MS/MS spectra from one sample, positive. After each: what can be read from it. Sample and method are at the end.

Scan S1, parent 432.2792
strong (>30%): 89.060 [C4H9O2+] 133.086 [C6H13O3+]
medium (5-30%): 415.253 [C18H39O10+ (NH3 lost)] 177.112 [C8H17O4+] 216.123 [C10H18NO4+] 217.126
weak (<5%): 87.044 [C4H7O2+] 123.117 107.070 221.138 90.063 159.064 416.256 131.070 271.204 218.128 134.089 413.288
What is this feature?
Likely Nonaethylene glycol, OCCOCCOCCOCCOCCOCCOCCOCCOCCO (C18H38O10, [M+NH4]+). Likely class: Organooxygen compounds. RT 2.9 min.
Candidates for C18H38O10 [M+NH4]+, with the chance of each: 0.86 Nonaethylene glycol, OCCOCCOCCOCCOCCOCCOCCOCCOCCO; 0.14 something else

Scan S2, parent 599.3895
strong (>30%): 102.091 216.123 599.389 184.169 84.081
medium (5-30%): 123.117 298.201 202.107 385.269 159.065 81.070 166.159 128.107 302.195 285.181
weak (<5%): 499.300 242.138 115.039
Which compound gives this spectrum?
Candidate ion formulas, none certain: C31H55N2O9+ (95% of fragment height). If C31H55N2O9+: fragment formulas: 499.300 C25H43N2O8+, 385.269 C20H37N2O5+, 302.195 C15H28NO5+, 298.201 C16H28NO4+, 285.181 C14H25N2O4+, 242.138 C12H20NO4+, 216.123 C10H18NO4+, 202.107 C9H16NO4+, 184.169 C11H22NO+, 166.159 C11H20N+, 159.065 C7H11O4+, 128.107 C7H14NO+, 123.117 C9H15+, 102.091 C5H12NO+, 84.081 C5H10N+, 81.070 C6H9+. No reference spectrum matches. RT 2.9 min.

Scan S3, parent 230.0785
strong (>30%): 130.065 [C9H8N+] 173.165 100.112 230.078 [C11H13NNaO3+ precursor] 109.101 [C8H13+] 156.138 169.097 83.085 [C6H11+] 67.054 [C5H7+]
medium (5-30%): 175.096 86.060 [C4H8NO+] 193.122 111.080 [C7H11O+] 86.096 212.129 211.132 173.117 69.070 [C5H9+]
Identity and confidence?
Ion formula probably C11H13NNaO3+. This ion alone may not settle the call. RT 2.9 min.

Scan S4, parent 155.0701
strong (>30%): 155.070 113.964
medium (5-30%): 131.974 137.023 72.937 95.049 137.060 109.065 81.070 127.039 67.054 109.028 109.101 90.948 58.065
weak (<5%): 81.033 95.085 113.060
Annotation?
Ion formula C8H11O3+; adduct and structure open. RT 2.9 min.

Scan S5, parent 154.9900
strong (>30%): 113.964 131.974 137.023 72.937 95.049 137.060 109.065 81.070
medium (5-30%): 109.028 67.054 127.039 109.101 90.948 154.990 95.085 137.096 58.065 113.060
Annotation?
Likely iron adduct ion: FeC4H7N2O+. RT 2.9 min.

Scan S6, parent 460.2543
strong (>30%): 216.123 [C10H18NO4+] 246.133 [C11H20NO5+] 460.254 [C22H38NO9+ precursor] 123.117 [C9H15+] 159.065 [C7H11O4+]
medium (5-30%): 102.091 [C5H12NO+] 81.070 [C6H9+] 84.081 [C5H10N+] 189.076 [C8H13O5+] 115.039 [C5H7O3+] 145.049 [C6H9O4+] 99.044 [C5H7O2+] 217.126 360.164 [C16H26NO8+] 101.023 [C4H5O3+]
weak (<5%): 176.092 [C7H14NO4+] 89.060 [C4H9O2+] 242.138
Identity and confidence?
C22H38NO9+; most likely C22H37NO9 as [M+H]+. No structure assigned. RT 2.9 min.
Candidates for C22H37NO9 [M+H]+, with the chance of each: 0.20 COC(=O)CCC(=O)OC1CC(C)(C)N(CCOC(=O)CCC(=O)OCCO)C(C)(C)C1 (in silico); 0.80 something else

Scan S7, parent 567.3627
strong (>30%): 202.107 [C9H16NO4+] 567.363 [C30H51N2O8+ precursor] 485.285 [C24H41N2O8+ (C6H10 lost)]
medium (5-30%): 123.117 [C9H15+] 84.081 [C5H10N+] 324.216 [C18H30NO4+] 145.049 [C6H9O4+] 284.185 [C15H26NO4+] 228.123 [C11H18NO4+] 166.159 [C11H20N+] 486.288
weak (<5%): 81.070 [C6H9+] 203.111 327.227 [C17H31N2O4+] 367.259 162.076 445.254 102.091
Annotation?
C30H51N2O8+; most likely C30H50N2O8 as [M+H]+. No structure assigned. RT 2.9 min.

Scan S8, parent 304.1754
strong (>30%): 113.060 [C6H9O2+]
medium (5-30%): 163.072 276.122 195.099 287.091 203.034 165.088 102.091 123.117 [C9H15+] 229.049 202.107 [C9H16NO4+] 193.138 81.070 [C6H9+] 143.094
weak (<5%): 239.125 69.033 114.063 145.049
Which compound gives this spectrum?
[M+NH4]+ of C14H22O6; best candidate, uncertain: C=C(C)C(=O)OCCOCCOCCOC(=O)C(=C)C. RT 3.0 min.
Candidates for C14H22O6 [M+NH4]+, with the chance of each: 0.55 C=C(C)C(=O)OCCOCCOCCOC(=O)C(=C)C; 0.03 C=C(C)C(=O)OCCOC(C)OCCOC(=O)C(=C)C; 0.42 something else

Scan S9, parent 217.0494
strong (>30%): 217.049 [C12H9O4+ precursor] 189.054 [C11H9O3+ (CO lost)] 100.039
medium (5-30%): 175.087 118.065 72.044 157.076 158.059 207.065
weak (<5%): 130.065 200.071 190.058 159.080 121.064 199.112 176.971 157.064 159.065
Which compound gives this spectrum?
Tentatively Anhydrobrazilic Acid, COc1ccc2c(=O)c(CC(=O)O)coc2c1 or a related isomer (C12H10O5, [M+H-H2O]+). RT 3.0 min.

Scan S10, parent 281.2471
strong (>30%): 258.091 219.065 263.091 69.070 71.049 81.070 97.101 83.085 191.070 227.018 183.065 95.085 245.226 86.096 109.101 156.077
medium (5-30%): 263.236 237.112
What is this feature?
Mass differences fit H2O to 263.236, 2 H2O to 245.226. Low-mass fragments fit 109.101 C8H13+, 97.101 C7H13+, 95.085 C7H11+, 83.085 C6H11+, 81.070 C6H9+, 71.049 C4H7O+, 69.070 C5H9+. No confident formula. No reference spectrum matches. RT 3.0 min.

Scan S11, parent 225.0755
strong (>30%): 225.075 [C11H13O5+ precursor]
medium (5-30%): 165.054 [C9H9O3+ (C2H4O2 lost)] 150.091 137.060 [C8H9O2+ (C3H4O3 lost)] 123.044 [C7H7O2+] 183.101 109.065 [C7H9O+]
weak (<5%): 179.070 [C10H11O3+ (CH2O2 lost)] 105.033 [C7H5O+] 139.075 [C8H11O2+ (C3H2O3 lost)] 163.073 165.091 123.080 [C8H11O+] 97.065 [C6H9O+] 95.049 [C6H7O+] 152.070 161.059 [C10H9O2+ (CH2O2 + H2O lost)] 147.044 [C9H7O2+ (C2H6O3 lost)]
Best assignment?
C11H13O5+; most likely C11H12O5 as [M+H]+. No structure assigned. RT 3.0 min.

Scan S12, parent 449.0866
strong (>30%): 313.104 [C16H18NaO5+] 449.087 [C19H22NaO9S+ precursor]
medium (5-30%): 314.108 383.109 [C19H20NaO7+ (H2O2S lost)] 431.076 [C19H20NaO8S+ (H2O lost)]
weak (<5%): 387.086 354.131 384.113
Which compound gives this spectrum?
[M+Na]+ of C19H22O9S; best candidate, uncertain: Cyclosulfoxicurvularin, CC1CCCC2C(C(=O)c3c(O)cc(O)cc3CC(=O)O1)C(O)(C(=O)O)C[S+]2[O-]. RT 3.0 min.
Candidates for C19H22O9S [M+Na]+, with the chance of each: 0.68 Cyclosulfoxicurvularin, CC1CCCC2C(C(=O)c3c(O)cc(O)cc3CC(=O)O1)C(O)(C(=O)O)C[S+]2[O-]; 0.03 CC1CCCC(S(=O)CC(=O)C(=O)O)CC(=O)c2c(O)cc(O)cc2CC(=O)O1 (in silico); 0.29 something else

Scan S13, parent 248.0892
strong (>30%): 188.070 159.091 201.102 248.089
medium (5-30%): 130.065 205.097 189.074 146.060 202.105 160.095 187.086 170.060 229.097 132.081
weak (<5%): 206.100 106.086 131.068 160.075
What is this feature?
Ion formula C11H15NNaO4+; adduct and structure open. This ion alone may not settle the call. Much of the strong signal is not assigned to this ion. RT 3.0 min.

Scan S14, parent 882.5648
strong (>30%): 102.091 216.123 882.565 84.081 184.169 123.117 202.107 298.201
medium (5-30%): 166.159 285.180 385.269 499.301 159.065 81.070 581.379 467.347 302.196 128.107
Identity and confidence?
Low-mass fragments fit 166.159 C11H20N+, 159.065 C7H11O4+, 128.107 C7H14NO+, 123.117 C9H15+, 102.091 C5H12NO+, 84.081 C5H10N+, 81.070 C6H9+. Often a marker: 84.081 (lysine or pipecolate immonium); isomers are possible. No confident formula. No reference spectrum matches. RT 3.1 min.

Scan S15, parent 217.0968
strong (>30%): 100.039 [C4H6NO2+] 175.087 [C10H11N2O+ (C2H2O lost)] 207.065
medium (5-30%): 118.065 [C8H8N+ (C4H5NO2 lost)] 189.054 72.044 [C3H6NO+] 158.060 [C10H8NO+ (C2H5NO lost)] 157.076 [C10H9N2+ (C2H4O2 lost)] 130.065 [C9H8N+ (C3H5NO2 lost)] 156.110 176.972 172.112 161.059 [C10H9O2+ (C2H4N2 lost)] 133.065 [C9H9O+ (C3H4N2O lost)] 189.089 70.065 [C4H8N+] 199.086 [C12H11N2O+ (H2O lost)] 159.065
Annotation?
[M+H]+ of C12H12N2O2; best candidate, uncertain: N-Acetyl-beta-oxotryptamine, CC(=O)NCC(=O)c1c[nH]c2ccccc12. Likely class: Indoles and derivatives. RT 3.1 min.
Candidates for C12H12N2O2 [M+H]+, with the chance of each: 0.69 N-Acetyl-beta-oxotryptamine, CC(=O)NCC(=O)c1c[nH]c2ccccc12; 0.04 N-[(1S)-1-(1H-indol-3-yl)-2-oxoethyl]acetamide, CC(=O)NC(C=O)c1c[nH]c2ccccc12; 0.27 something else

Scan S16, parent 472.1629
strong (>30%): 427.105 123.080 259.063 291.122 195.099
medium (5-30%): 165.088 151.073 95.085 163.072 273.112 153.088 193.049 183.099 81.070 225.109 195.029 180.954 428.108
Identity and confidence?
Mass differences fit C2H7N to 427.105. Low-mass fragments fit 123.080 C8H11O+, 95.085 C7H11+, 81.070 C6H9+. No confident formula. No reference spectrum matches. RT 3.1 min.

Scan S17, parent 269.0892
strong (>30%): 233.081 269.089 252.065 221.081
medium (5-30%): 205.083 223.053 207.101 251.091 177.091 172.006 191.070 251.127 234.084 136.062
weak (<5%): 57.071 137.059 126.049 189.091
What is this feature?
Ion formula C13H14N2NaO3+; adduct and structure open. This ion alone may not settle the call. RT 3.1 min.

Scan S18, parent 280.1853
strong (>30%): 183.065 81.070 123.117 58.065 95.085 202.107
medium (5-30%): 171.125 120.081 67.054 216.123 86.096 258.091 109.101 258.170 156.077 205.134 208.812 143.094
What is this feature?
Low-mass fragments fit 123.117 C9H15+, 120.081 C8H10N+, 109.101 C8H13+, 95.085 C7H11+, 86.096 C5H12N+, 81.070 C6H9+, 67.054 C5H7+, 58.065 C3H8N+. Often a marker: 120.081 (phenylalanine immonium), 86.096 (leucine or isoleucine immonium); isomers are possible. No confident formula. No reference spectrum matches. RT 3.1 min.

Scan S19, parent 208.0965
strong (>30%): 84.960 120.081 [C8H10N+ (C3H4O3 lost)] 190.086 [C11H12NO2+ (H2O lost)] 162.091 [C10H12NO+ (CH2O2 lost)] 150.091 [C9H12NO+ (C2H2O2 lost)] 143.997 208.096 [C11H14NO3+ precursor] 167.106 151.039 [C8H7O3+ (C3H7N lost)]
medium (5-30%): 166.086 [C9H12NO2+ (C2H2O lost)] 167.070 [C9H11O3+ (C2H3N lost)] 148.075 [C9H10NO+ (C2H4O2 lost)] 149.096 [C10H13O+ (CHNO2 lost)] 163.123 102.970 131.085 [C10H11+ (CH3NO3 lost)] 180.101 [C10H14NO2+ (CO lost)] 108.044 [C6H6NO+]
Best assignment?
Ion formula C11H14NO3+; adduct and structure open. RT 3.1 min.

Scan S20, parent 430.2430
strong (>30%): 216.123 [C10H18NO4+] 430.243 [C21H36NO8+ precursor]
medium (5-30%): 123.117 [C9H15+] 159.065 [C7H11O4+] 115.039 [C5H7O3+] 81.070 [C6H9+] 102.091 [C5H12NO+] 217.126 84.081 [C5H10N+ tetrahydropyridinium (piperidine type)]
weak (<5%): 176.092 [C7H14NO4+] 242.138 [C12H20NO4+] 95.085 99.044 123.080 214.107 151.073 215.118 292.126
What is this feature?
Likely COC(=O)CCC(=O)OCCN1C(C)(C)CC(OC(=O)CCC(=O)OC)CC1(C)C (C21H35NO8, [M+H]+). Likely class: Carboxylic acids and derivatives. RT 3.1 min.
Candidates for C21H35NO8 [M+H]+, with the chance of each: 0.77 COC(=O)CCC(=O)OCCN1C(C)(C)CC(OC(=O)CCC(=O)OC)CC1(C)C; 0.23 something else

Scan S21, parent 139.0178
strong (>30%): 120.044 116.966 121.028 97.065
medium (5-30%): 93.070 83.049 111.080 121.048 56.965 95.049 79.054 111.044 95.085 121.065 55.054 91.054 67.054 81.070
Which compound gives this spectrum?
No confident formula. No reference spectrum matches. RT 3.1 min.

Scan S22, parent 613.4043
strong (>30%): 116.107 [C6H14NO+]
medium (5-30%): 613.404 [C32H57N2O9+ precursor] 123.117 [C9H15+] 84.081 [C5H10N+] 216.123 [C10H18NO4+] 298.201 [C16H28NO4+] 142.123 [C8H16NO+]
weak (<5%): 81.070 [C6H9+] 399.285 166.159 198.185 117.110 159.065 202.107 76.076 324.217 242.138 115.039
Identity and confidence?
C32H57N2O9+; most likely C32H56N2O9 as [M+H]+. No structure assigned. RT 3.1 min.

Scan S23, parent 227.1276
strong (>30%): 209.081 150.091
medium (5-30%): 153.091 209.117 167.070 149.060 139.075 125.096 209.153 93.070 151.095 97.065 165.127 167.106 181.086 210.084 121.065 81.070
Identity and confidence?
Ion formula C12H19O4+; adduct and structure open. RT 3.2 min.

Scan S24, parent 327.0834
strong (>30%): 327.083 [C16H16NaO6+ precursor]
medium (5-30%): 183.065 [C9H11O4+] 281.102
weak (<5%): 184.069 282.106 62.060 288.086 283.092
What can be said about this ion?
Ion formula probably C16H16NaO6+. RT 3.2 min.

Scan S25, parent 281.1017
strong (>30%): 183.065 [C9H11O4+ (C5H6O2 lost)]
medium (5-30%): 123.117 81.070 [C6H9+] 184.071 202.107 281.102 [C14H17O6+ precursor] 171.125 58.065 258.091 155.070 [C8H11O3+] 258.170 143.094 141.054 [C7H9O3+]
weak (<5%): 216.123 95.085 [C7H11+] 99.044 [C5H7O2+] 69.070 [C5H9+] 127.075 [C7H11O2+]
Which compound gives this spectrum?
C14H17O6+; most likely C14H16O6 as [M+H]+. No structure assigned. RT 3.2 min.
Candidates for C14H16O6 [M+H]+, with the chance of each: 0.12 COc1cc(C=O)cc(OC)c1OC(=O)CCC(C)=O (in silico); 0.88 something else

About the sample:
Source: Alternaria
Instrument: Q Exactive
Study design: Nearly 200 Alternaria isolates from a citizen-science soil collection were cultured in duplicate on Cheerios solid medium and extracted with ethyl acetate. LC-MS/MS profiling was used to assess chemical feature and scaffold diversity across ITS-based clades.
Extract: ethyl acetate
Time: 3 weeks
Method: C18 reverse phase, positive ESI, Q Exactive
Material: fungal culture extract
Study: Chemical and Genetic Fungal Diversity
Accession: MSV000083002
